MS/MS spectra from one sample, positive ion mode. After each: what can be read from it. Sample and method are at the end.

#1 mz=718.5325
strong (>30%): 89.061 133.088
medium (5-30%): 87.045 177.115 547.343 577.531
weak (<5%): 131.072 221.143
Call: Ion formula probably C35H76NO13+. tR 625 s.

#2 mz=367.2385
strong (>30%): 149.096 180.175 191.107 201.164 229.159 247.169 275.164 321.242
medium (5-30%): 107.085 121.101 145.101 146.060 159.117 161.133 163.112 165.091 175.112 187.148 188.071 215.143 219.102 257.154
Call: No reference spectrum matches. Formula: undetermined. Low-mass fragments fit 163.112 C11H15O+, 161.133 C12H17+, 159.117 C12H15+, 149.096 C10H13O+, 145.101 C11H13+, 121.101 C9H13+, 107.085 C8H11+. tR 625 s.

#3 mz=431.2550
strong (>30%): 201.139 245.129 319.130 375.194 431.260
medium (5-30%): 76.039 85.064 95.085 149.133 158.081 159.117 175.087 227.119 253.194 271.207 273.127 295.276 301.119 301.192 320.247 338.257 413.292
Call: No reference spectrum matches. Formula: undetermined. Low-mass fragments fit 159.117 C12H15+, 158.081 C7H12NO3+, 95.085 C7H11+, 76.039 C2H6NO2+. tR 626 s.

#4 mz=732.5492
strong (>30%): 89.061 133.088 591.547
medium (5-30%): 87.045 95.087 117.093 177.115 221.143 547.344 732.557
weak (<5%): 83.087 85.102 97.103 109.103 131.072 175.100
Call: Ion formula probably C36H78NO13+. A better scan would help confirm this. tR 629 s.

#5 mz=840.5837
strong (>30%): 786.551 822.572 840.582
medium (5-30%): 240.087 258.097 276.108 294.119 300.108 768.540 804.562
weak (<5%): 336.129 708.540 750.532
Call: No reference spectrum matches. Formula: undetermined. Mass differences fit H2O to 822.572, 2 H2O to 804.562, 3 H2O to 786.551. tR 629 s.

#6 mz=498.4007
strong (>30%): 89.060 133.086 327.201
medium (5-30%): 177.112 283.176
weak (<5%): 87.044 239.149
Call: [M+NH4]+ of C25H52O8; a weak lead is CCCCCCCCCCCOCCOCCOCCOCCOCCOCCOCCO or something close to it. (p = 0.53). tR 630 s.
Fragment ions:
  m/z 89.060 C4H9O2+
  m/z 133.086 C6H13O3+
  m/z 177.112 C8H17O4+
  m/z 239.149 C10H23O6+
  m/z 283.176 C12H27O7+
  m/z 327.201 C14H31O8+
Ranked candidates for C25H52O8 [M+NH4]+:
  0.53 CCCCCCCCCCCOCCOCCOCCOCCOCCOCCOCCO
  0.47 none of these

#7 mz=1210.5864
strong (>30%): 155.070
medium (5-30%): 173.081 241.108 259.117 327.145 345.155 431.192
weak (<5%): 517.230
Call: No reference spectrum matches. Formula: undetermined. Low-mass fragments fit 173.081 C8H13O4+, 155.070 C8H11O3+. tR 630 s.

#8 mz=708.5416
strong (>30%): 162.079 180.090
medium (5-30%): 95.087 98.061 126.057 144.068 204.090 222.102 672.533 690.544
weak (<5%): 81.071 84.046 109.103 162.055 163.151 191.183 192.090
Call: Ion formula C41H74NO8+; adduct and structure open. Much of the strong signal is not assigned to this ion. tR 631 s.

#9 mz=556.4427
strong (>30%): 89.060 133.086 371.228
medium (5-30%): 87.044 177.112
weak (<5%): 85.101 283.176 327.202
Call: Likely Octaethylene glycol monododecyl ether, CCCCCCCCCCCCOCCOCCOCCOCCOCCOCCOCCOCCO or a close isomer (C28H58O9, [M+NH4]+). (p = 0.71). tR 631 s.
Fragment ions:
  m/z 87.044 C4H7O2+
  m/z 89.060 C4H9O2+
  m/z 133.086 C6H13O3+
  m/z 177.112 C8H17O4+
  m/z 327.202 C14H31O8+
  m/z 371.228 C16H35O9+
Ranked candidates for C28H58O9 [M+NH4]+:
  0.71 Octaethylene glycol monododecyl ether, CCCCCCCCCCCCOCCOCCOCCOCCOCCOCCOCCOCCO
  0.29 none of these

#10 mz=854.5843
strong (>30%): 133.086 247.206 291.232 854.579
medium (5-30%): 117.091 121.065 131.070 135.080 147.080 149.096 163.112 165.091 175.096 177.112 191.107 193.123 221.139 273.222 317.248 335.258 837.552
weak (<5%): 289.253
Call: [M+NH4]+ of C43H80O15; a weak lead is CCCCCCCCCc1ccc(OCCOCCOCCOCCOCCOCCOCCOCCOCCOCCOCCOCCOCCOCCO)cc1 or something close to it. (p = 0.52). tR 631 s.
Fragment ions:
  m/z 117.091 C6H13O2+
  m/z 121.065 C8H9O+
  m/z 131.070 C6H11O3+
  m/z 133.086 C6H13O3+
  m/z 135.080 C9H11O+
  m/z 147.080 C10H11O+
  m/z 149.096 C10H13O+
  m/z 163.112 C11H15O+
  m/z 165.091 C10H13O2+
  m/z 175.096 C8H15O4+
  m/z 177.112 C8H17O4+
  m/z 191.107 C12H15O2+
  m/z 193.123 C12H17O2+
  m/z 221.139 C10H21O5+
  m/z 247.206 C17H27O+
  m/z 273.222 C19H29O+
  m/z 289.253 C20H33O+
  m/z 291.232 C19H31O2+
  m/z 317.248 C21H33O2+
  m/z 335.258 C21H35O3+
  m/z 854.579 precursor
Ranked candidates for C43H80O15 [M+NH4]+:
  0.23 CCCCCCCCCc1ccc(OCCOCCOCCOCCOCCOCCOCCOCCOCCOCCOCCOCCOCCOCCO)cc1
  0.04 CCC(C)CCC(CC)c1ccc(OCCOCCOCCOCCOCCOCCOCCOCCOCCOCCOCCOCCOCCOCCO)cc1
  0.03 CCCCCCC(C)(C)c1ccc(OCCOCCOCCOCCOCCOCCOCCOCCOCCOCCOCCOCCOCCOCCO)cc1
  0.70 none of these

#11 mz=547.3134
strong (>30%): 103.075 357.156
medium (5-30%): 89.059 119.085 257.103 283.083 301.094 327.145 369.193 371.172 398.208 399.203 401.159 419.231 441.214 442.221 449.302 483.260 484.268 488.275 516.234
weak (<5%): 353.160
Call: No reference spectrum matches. Tentative formulas, best first: C28H43N4O7+ (score 0.14, explains 100%). Low-mass fragments fit 119.085 C9H11+, 103.075 C5H11O2+, 89.059 C4H9O2+. tR 632 s.

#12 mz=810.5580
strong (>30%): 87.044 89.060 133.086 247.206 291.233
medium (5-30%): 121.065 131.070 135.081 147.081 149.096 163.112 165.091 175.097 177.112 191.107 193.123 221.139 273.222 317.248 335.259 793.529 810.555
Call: [M+NH4]+ of C41H76O14; a weak lead is CCCCCCCCCc1ccc(OCCOCCOCCOCCOCCOCCOCCOCCOCCOCCOCCOCCOCCO)cc1 or something close to it. (p = 0.52). tR 633 s.
Fragment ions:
  m/z 87.044 C4H7O2+
  m/z 89.060 C4H9O2+
  m/z 121.065 C8H9O+
  m/z 131.070 C6H11O3+
  m/z 133.086 C6H13O3+
  m/z 135.081 C9H11O+
  m/z 147.081 C10H11O+
  m/z 149.096 C10H13O+
  m/z 163.112 C11H15O+
  m/z 165.091 C10H13O2+
  m/z 175.097 C8H15O4+
  m/z 177.112 C8H17O4+
  m/z 191.107 C12H15O2+
  m/z 193.123 C12H17O2+
  m/z 221.139 C10H21O5+
  m/z 247.206 C17H27O+
  m/z 273.222 C19H29O+
  m/z 291.233 C19H31O2+
  m/z 317.248 C21H33O2+
  m/z 335.259 C21H35O3+
  m/z 793.529 C41H77O14+ (NH3 lost)
  m/z 810.555 precursor
Ranked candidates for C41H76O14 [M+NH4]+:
  0.38 CCCCCCCCCc1ccc(OCCOCCOCCOCCOCCOCCOCCOCCOCCOCCOCCOCCOCCO)cc1
  0.06 CCC(C)CCC(CC)c1ccc(OCCOCCOCCOCCOCCOCCOCCOCCOCCOCCOCCOCCOCCO)cc1
  0.05 CCCCCCC(C)(C)c1ccc(OCCOCCOCCOCCOCCOCCOCCOCCOCCOCCOCCOCCOCCO)cc1
  0.04 CCCCCC(C)(CC)c1ccc(OCCOCCOCCOCCOCCOCCOCCOCCOCCOCCOCCOCCOCCO)cc1
  0.47 none of these

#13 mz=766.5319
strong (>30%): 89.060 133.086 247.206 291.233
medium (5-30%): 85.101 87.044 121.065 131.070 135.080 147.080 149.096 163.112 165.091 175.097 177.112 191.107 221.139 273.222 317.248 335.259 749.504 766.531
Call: [M+NH4]+ of C39H72O13; a weak lead is CCCCCCCCCc1ccc(OCCOCCOCCOCCOCCOCCOCCOCCOCCOCCOCCOCCO)cc1 or something close to it. (p = 0.52). tR 634 s.
Fragment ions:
  m/z 85.101 C6H13+
  m/z 87.044 C4H7O2+
  m/z 89.060 C4H9O2+
  m/z 121.065 C8H9O+
  m/z 131.070 C6H11O3+
  m/z 133.086 C6H13O3+
  m/z 135.080 C9H11O+
  m/z 147.080 C10H11O+
  m/z 149.096 C10H13O+
  m/z 163.112 C11H15O+
  m/z 165.091 C10H13O2+
  m/z 175.097 C8H15O4+
  m/z 177.112 C8H17O4+
  m/z 191.107 C12H15O2+
  m/z 221.139 C10H21O5+
  m/z 247.206 C17H27O+
  m/z 273.222 C19H29O+
  m/z 291.233 C19H31O2+
  m/z 317.248 C21H33O2+
  m/z 335.259 C21H35O3+
  m/z 749.504 C39H73O13+ (NH3 lost)
  m/z 766.531 precursor
Ranked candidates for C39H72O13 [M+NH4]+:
  0.33 CCCCCCCCCc1ccc(OCCOCCOCCOCCOCCOCCOCCOCCOCCOCCOCCOCCO)cc1
  0.04 CCCCCCC(C)(C)c1ccc(OCCOCCOCCOCCOCCOCCOCCOCCOCCOCCOCCOCCO)cc1
  0.63 none of these

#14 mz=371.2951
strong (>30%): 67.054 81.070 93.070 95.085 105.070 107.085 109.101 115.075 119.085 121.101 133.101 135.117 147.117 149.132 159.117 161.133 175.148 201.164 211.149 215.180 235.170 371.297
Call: Likely Methyl Deoxycholate, COC(=O)CCC(C)C1CCC2C3CCC4CC(O)CCC4(C)C3CC(O)C12C or a close isomer (C25H42O4, [M+H-2H2O]+). (p = 0.84). tR 634 s.
Fragment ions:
  m/z 67.054 C5H7+
  m/z 81.070 C6H9+
  m/z 93.070 C7H9+
  m/z 95.085 C7H11+
  m/z 105.070 C8H9+
  m/z 107.085 C8H11+
  m/z 109.101 C8H13+
  m/z 115.075 C6H11O2+
  m/z 119.085 C9H11+
  m/z 121.101 C9H13+
  m/z 133.101 C10H13+
  m/z 135.117 C10H15+
  m/z 147.117 C11H15+
  m/z 149.132 C11H17+
  m/z 159.117 C12H15+
  m/z 161.133 C12H17+
  m/z 175.148 C13H19+
  m/z 201.164 C15H21+
  m/z 211.149 C16H19+
  m/z 215.180 C16H23+
  m/z 235.170 C15H23O2+
  m/z 371.297 precursor
Ranked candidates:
  0.48 Methyl Deoxycholate, COC(=O)CCC(C)C1CCC2C3CCC4CC(O)CCC4(C)C3CC(O)C12C as [M+H-2H2O]+
  0.06 COC(=O)CCC(C)C1CCC2C3C(O)CC4CC(O)CCC4(C)C3CCC12C as [M+H-2H2O]+
  0.05 COC(=O)CCC(C)C1CCC2C3CCC4C=CCCC4(C)C3CC(O)C12C as [M+H-H2O]+
  0.05 COC(=O)CCC(C)C1CCC2C3CCC4CC(O)CCC4(C)C3C(O)CC12C as [M+H-2H2O]+
  0.03 CC(CCC(=O)O)C1(C)CCC2C3C(O)CC4CC(O)CCC4(C)C3CCC21C as [M+H-2H2O]+
  0.33 none of these

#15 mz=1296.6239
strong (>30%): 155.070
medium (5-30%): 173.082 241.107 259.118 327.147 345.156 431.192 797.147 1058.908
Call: Ion formula probably C60H98NO29+. (p = 0.57). tR 634 s.
Fragment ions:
  m/z 155.070 C8H11O3+
  m/z 173.082 C8H13O4+
  m/z 241.107 C12H17O5+
  m/z 259.118 C12H19O6+
  m/z 327.147 C19H21NO4+•
  m/z 345.156 C16H25O8+
  m/z 431.192 C20H31O10+
  m/z 797.147 C26H37O28+
Ranked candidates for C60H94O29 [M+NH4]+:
  0.20 Dianversicoside d, CC1(C)CCC2(C(=O)OC3OC(COC4OC(COC(=O)CC(C)(O)CC(=O)O)C(O)C(O)C4OC4OC(CO)C(O)C(O)C4O)C(O)C(OC4OC(CO)C(O)C(O)C4O)C3O)CCC3(C)C(=CCC4C5(C)CCC(O)C(C)(C(=O)O)C5CCC43C)C2C1
  0.06 CC1(C)CCC2(C(=O)OC3OC(COC4OC(COC(=O)CC(C)(O)CC(=O)O)C(O)C(OC5OC(CO)C(O)C(O)C5O)C4O)C(O)C(O)C3O)CCC3(C)C(=CCC4C5(C)CCC(OC6OC(CO)C(O)C(O)C6O)C(C)(C(=O)O)C5CCC43C)C2C1
  0.74 none of these

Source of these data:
Sample origin: Burkholderia
Acquired on: Orbitrap ID-X
Sample metadata: extract: butanol; medium: 2S4G; method: Orbitrap ID-X LC-MS/MS
Project: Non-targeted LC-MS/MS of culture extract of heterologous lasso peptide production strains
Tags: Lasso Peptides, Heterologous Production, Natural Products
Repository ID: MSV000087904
